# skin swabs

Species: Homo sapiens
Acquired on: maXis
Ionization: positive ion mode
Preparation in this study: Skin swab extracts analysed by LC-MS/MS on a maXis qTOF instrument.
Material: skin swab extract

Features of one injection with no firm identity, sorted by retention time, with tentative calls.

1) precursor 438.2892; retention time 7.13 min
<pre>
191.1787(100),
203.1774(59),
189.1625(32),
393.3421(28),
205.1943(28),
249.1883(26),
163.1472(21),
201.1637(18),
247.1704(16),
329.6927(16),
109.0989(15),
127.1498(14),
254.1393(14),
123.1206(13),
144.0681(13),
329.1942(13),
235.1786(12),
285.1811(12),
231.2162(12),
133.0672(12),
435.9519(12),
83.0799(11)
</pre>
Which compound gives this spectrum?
Fragments with one fitting formula: 127.1498 C9H19+. No formula scored well. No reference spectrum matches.

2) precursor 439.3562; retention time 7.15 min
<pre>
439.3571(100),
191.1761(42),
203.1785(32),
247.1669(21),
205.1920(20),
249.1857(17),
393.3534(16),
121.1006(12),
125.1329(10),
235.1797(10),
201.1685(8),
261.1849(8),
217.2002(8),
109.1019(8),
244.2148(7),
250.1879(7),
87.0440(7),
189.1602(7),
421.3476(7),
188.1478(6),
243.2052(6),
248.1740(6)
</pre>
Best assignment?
The ion is C30H47O2+.

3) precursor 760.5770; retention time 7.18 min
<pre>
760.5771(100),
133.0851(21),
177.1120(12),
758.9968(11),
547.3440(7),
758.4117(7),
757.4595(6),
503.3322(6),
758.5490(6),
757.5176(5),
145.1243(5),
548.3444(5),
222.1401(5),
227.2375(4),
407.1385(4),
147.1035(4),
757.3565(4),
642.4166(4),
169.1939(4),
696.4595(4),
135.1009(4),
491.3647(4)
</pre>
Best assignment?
Ion formula probably C38H82NO13+. This scan alone may not settle the call.

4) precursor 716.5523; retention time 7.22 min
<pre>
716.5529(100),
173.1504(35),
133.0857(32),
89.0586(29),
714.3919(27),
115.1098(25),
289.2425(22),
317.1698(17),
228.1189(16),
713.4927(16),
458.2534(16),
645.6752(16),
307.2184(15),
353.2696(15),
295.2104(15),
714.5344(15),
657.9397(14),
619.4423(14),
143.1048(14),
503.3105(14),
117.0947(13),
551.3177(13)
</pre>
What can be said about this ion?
Ion formula probably C36H78NO12+. This scan alone may not settle the call.

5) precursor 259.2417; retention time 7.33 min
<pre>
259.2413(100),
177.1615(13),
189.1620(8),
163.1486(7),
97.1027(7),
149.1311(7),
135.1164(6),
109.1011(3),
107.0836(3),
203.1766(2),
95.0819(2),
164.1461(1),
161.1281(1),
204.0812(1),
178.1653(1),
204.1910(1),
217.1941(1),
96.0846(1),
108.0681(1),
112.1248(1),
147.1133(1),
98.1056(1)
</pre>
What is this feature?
The ion is C19H31+. This scan alone may not settle the call.
Peaks: m/z 259.2413 C19H31+ (precursor) | m/z 217.1941 C16H25+ (C3H6 lost) | m/z 189.1620 C14H21+ (C5H10 lost) | m/z 177.1615 C13H21+ (C6H10 lost) | m/z 163.1486 C12H19+ (C7H12 lost) | m/z 149.1311 C11H17+ | m/z 135.1164 C10H15+ | m/z 109.1011 C8H13+ | m/z 107.0836 C8H11+ | m/z 97.1027 C7H13+
Possible structures (probability): 5alpha-Androstan-3beta-ol, CC12CCCC1C1CCC3CC(O)CCC3(C)C1CC2 as [M+H-H2O]+, p=8% | CCCC=CC=C(C)C=CC1=C(C)CCCC1(C)C as [M+H]+, p=5% | something else, p=87%

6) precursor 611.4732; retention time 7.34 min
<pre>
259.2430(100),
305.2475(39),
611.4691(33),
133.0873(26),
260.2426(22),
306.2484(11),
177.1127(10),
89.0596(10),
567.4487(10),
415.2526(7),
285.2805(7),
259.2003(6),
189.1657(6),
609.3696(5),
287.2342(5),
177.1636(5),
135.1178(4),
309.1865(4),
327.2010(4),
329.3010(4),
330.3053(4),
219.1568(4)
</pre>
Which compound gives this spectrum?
[M+H]+ of C32H66O10; a weak lead is CCCCCCCCCCCCCCOCCOCCOCCOCCOCCOCCOCCOCCOCCO or something close to it. Likely class: Organooxygen compounds. This scan alone may not settle the call.
Peaks: m/z 611.4691 C32H67O10+ (precursor) | m/z 567.4487 C30H63O9+ (C2H4O lost) | m/z 415.2526 C18H39O10+ | m/z 329.3010 C20H41O3+ | m/z 327.2010 C14H31O8+ | m/z 305.2475 C20H33O2+ | m/z 287.2342 C20H31O+ | m/z 285.2805 C18H37O2+ | m/z 259.2430 C19H31+ | m/z 189.1657 C14H21+ | m/z 177.1636 C13H21+ | m/z 177.1127 C8H17O4+ | m/z 135.1178 C10H15+ | m/z 133.0873 C6H13O3+ | m/z 89.0596 C4H9O2+
Possible structures for C32H66O10 [M+H]+ (probability): CCCCCCCCCCCCCCOCCOCCOCCOCCOCCOCCOCCOCCOCCO, p=64% | something else, p=36%

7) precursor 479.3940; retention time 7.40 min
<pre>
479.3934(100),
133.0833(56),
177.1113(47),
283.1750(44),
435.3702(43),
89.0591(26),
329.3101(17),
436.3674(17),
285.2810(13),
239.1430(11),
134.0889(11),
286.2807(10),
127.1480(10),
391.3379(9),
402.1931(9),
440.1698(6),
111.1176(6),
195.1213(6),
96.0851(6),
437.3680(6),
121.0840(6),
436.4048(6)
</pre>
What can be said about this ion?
Ion formula probably C26H55O7+.
Peaks: m/z 479.3934 C26H55O7+ (precursor) | m/z 435.3702 C24H51O6+ (C2H4O lost) | m/z 391.3379 C22H47O5+ (C4H8O2 lost) | m/z 285.2810 C18H37O2+ | m/z 283.1750 C12H27O7+ | m/z 195.1213 C8H19O5+ | m/z 127.1480 C9H19+ | m/z 121.0840 C5H13O3+ | m/z 111.1176 C8H15+
Possible structures for C26H54O7 [M+H]+ (probability): 3,6,9,12,15,18-Hexaoxadotriacontan-1-ol, CCCCCCCCCCCCCCOCCOCCOCCOCCOCCOCCO, p=38% | CCCCCCCCCCCCCCC(O)COCCOCCOCCOCCOCCO, p=4% | CC(C)(C)OCCCCCCCCCCCCOCCOCCOCCOCCOCCO, p=4% | CCCCCCCCCCOCCOCCOCCOCCOCCOCCCCCCO, p=3% | something else, p=51%

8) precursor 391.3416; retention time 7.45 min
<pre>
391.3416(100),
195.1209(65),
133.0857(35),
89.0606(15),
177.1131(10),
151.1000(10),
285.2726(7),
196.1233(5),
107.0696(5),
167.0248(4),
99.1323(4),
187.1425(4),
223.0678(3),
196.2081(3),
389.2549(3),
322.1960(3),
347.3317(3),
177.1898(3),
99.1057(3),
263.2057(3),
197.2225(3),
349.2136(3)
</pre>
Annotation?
Ion formula probably C22H47O5+. Possibly formed in the source.
Peaks: m/z 391.3416 C22H47O5+ (precursor) | m/z 195.1209 C8H19O5+ | m/z 107.0696 C4H11O3+

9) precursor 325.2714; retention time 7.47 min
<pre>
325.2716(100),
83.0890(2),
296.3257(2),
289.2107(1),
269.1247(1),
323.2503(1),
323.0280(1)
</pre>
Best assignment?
The ion is C18H38NaO3+. This ion alone may not settle the call.

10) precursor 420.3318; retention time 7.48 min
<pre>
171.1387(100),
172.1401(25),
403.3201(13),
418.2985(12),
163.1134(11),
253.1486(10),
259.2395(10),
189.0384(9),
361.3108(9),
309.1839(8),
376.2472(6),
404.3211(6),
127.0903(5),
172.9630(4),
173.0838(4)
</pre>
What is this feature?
Likely Triethylene glycol bis(2-ethylhexanoate), CCCCC(CC)C(=O)OCCOCCOCCOC(=O)C(CC)CCCC (C22H42O6, [M+NH4]+). This scan alone may not settle the call.
Peaks: m/z 259.2395 C19H31+ | m/z 171.1387 C10H19O2+ (piece *CCOC(=O)C(CC)CCCC) | m/z 163.1134 C11H15O+
Possible structures for C22H42O6 [M+NH4]+ (probability): Triethylene glycol bis(2-ethylhexanoate), CCCCC(CC)C(=O)OCCOCCOCCOC(=O)C(CC)CCCC, p=72% | something else, p=28%

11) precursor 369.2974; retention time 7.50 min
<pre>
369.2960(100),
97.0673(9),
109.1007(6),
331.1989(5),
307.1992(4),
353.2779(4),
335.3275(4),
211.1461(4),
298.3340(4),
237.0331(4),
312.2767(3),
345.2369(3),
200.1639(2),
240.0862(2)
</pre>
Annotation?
Ion formula probably C20H42NaO4+. This ion alone may not settle the call.

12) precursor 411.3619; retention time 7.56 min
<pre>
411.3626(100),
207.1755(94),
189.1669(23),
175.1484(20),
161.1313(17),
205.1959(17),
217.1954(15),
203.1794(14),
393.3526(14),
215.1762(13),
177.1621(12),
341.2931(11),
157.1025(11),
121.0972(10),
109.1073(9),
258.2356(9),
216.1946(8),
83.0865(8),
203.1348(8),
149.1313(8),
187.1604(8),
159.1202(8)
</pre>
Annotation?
Ion formula probably C29H47O+.
Peaks: m/z 411.3626 C29H47O+ (precursor) | m/z 393.3526 C29H45+ (H2O lost) | m/z 217.1954 C16H25+ | m/z 207.1755 C14H23O+ | m/z 205.1959 C15H25+ | m/z 203.1794 C15H23+ | m/z 177.1621 C13H21+ | m/z 175.1484 C13H19+ | m/z 161.1313 C12H17+ | m/z 157.1025 C12H13+ | m/z 149.1313 C11H17+ | m/z 83.0865 C6H11+

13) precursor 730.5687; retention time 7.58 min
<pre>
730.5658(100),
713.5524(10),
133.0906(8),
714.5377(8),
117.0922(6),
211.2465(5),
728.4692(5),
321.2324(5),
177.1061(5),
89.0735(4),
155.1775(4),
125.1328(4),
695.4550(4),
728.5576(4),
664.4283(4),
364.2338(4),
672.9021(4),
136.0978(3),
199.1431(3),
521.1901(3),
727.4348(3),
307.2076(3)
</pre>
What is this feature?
Fragments with one fitting formula: 155.1775 C11H23+, 125.1328 C9H17+. No formula scored well. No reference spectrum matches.

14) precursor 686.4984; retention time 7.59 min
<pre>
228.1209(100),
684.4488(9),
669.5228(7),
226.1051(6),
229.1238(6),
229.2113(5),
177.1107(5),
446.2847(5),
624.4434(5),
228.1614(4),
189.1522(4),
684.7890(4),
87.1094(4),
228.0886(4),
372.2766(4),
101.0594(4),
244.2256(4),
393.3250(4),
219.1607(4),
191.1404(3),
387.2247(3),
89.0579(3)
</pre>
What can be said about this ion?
Tentative formulas, best first: C41H68NO7+ 0.19. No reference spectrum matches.

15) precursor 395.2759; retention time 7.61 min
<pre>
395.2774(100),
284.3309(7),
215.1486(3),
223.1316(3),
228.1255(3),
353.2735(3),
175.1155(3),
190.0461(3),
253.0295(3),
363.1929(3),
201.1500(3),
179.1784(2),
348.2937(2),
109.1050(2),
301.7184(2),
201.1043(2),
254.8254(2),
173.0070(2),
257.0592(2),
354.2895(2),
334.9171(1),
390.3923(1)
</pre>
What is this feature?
The ion is C21H40NaO5+. This ion alone may not settle the call.
